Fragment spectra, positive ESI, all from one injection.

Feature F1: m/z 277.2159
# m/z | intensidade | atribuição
67.055 | 187 | C5H7+
79.054 | 214 | C6H7+
81.070 | 254 | C6H9+
93.070 | 429 | C7H9+
95.086 | 184 | C7H11+
107.086 | 231 | C8H11+
119.085 | 179 | C9H11+
121.101 | 107 | C9H13+
135.117 | 201 | C10H15+
145.101 | 95 | C11H13+
147.117 | 103 | C11H15+
161.133 | 106 | C12H17+
259.206 | 89 | C18H27O+ (loss of H2O)
277.216 | 999 | C18H29O2+ (precursor)
Annotation: A weak lead: FA 18:3;O, C18H30O3, [M+H-H2O]+. Estimated probability 0.50. It comes off at 6.7 min.

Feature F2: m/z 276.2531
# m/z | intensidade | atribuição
114.091 | 385 | C6H12NO+
132.102 | 37 | C6H14NO2+
174.149 | 68 | C9H20NO2+
204.934 | 39 | 
216.196 | 927 | C12H26NO2+ (loss of C3H8O)
276.253 | 999 | C15H34NO3+ (precursor)
Annotation: Ion C15H34NO3+, likely [M+H]+ of C15H33NO3; structure open. Estimated probability 0.78. It comes off at 4.3 min.

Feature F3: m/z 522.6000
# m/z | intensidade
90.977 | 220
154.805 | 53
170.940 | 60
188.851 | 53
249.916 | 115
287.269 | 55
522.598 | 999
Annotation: Likely inorganic or metal-containing ion. Estimated probability 0.65. It comes off at 11.8 min.

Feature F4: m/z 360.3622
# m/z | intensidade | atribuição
58.066 | 149 | C3H8N+
71.086 | 70 | C5H11+
91.054 | 524 | C7H7+
105.070 | 270 | C8H9+
117.070 | 70 | C9H9+
119.085 | 63 | C9H11+
131.086 | 78 | C10H11+
136.112 | 155 | C9H14N+
157.102 | 60 | 
245.226 | 68 | C18H29+
268.300 | 214 | C18H38N+ (loss of C7H8)
269.226 | 85 | 
287.238 | 89 | 
360.363 | 999 | C25H46N+ (precursor)
Annotation: Likely Cetalkonium, CCCCCCCCCCCCCCCC[N+](C)(C)Cc1ccccc1 or a close isomer (C25H46N, [M]+). Likely class: Benzene and substituted derivatives. Estimated probability 0.84. It comes off at 7.4 min.
Structure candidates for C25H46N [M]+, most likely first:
  Cetalkonium, CCCCCCCCCCCCCCCC[N+](C)(C)Cc1ccccc1 84%
  other 16%

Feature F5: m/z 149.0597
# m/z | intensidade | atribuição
54.977 | 42 | 
58.058 | 40 | 
107.049 | 551 | C7H7O+ (loss of C2H2O)
121.029 | 88 | C7H5O2+ (loss of C2H4)
121.101 | 55 | 
149.060 | 999 | C9H9O2+ (precursor)
Annotation: Tentatively 3-(4-hydroxyphenyl)propionic acid, O=C(O)CCc1ccc(O)cc1 (C9H10O3, [M+H-H2O]+). Estimated probability 0.55. It comes off at 10.1 min.
Structure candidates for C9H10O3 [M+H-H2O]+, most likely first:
  3-(4-hydroxyphenyl)propionic acid, O=C(O)CCc1ccc(O)cc1 55%
  other 45%

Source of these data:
Organism or sample type: Mus musculus
Acquired on: Q Exactive
Preparation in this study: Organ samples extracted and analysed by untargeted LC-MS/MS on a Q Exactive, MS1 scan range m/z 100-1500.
Sex: female
Material: heart
Title: ABX 3D Mouse Plates 22-28
